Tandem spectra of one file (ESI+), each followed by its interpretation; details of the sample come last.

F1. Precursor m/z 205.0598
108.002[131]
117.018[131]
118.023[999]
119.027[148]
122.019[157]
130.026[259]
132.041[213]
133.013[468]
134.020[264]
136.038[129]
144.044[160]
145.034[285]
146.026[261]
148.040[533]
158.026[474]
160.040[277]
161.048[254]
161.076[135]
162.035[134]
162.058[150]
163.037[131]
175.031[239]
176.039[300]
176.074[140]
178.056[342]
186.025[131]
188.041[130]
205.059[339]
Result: Ion formula probably C10H9N2O3+. The call may need more than this one scan. Much of the strong signal is not assigned to this ion. Retention 187 s.

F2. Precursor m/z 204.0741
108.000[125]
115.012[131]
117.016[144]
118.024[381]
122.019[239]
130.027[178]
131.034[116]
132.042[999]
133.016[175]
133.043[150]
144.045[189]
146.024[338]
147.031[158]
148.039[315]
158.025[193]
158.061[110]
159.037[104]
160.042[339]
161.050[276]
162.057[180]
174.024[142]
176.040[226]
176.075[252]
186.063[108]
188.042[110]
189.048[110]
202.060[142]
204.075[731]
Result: Reads as calcium adduct ion (CaC7H18NOS+). Retention 189 s.

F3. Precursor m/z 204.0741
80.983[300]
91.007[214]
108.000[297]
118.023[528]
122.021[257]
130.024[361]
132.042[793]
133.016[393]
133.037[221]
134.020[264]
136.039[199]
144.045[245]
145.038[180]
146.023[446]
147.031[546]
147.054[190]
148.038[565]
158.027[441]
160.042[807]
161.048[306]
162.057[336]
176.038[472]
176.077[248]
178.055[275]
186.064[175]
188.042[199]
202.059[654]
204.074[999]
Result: Reads as calcium adduct ion (CaC7H18NOS+). Retention 191 s.

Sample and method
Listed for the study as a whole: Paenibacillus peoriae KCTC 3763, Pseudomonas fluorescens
Mass spectrometer: impact HD
Material: ground coffee culture extract
Extract: 50% methanol in water
Time: day 1
Data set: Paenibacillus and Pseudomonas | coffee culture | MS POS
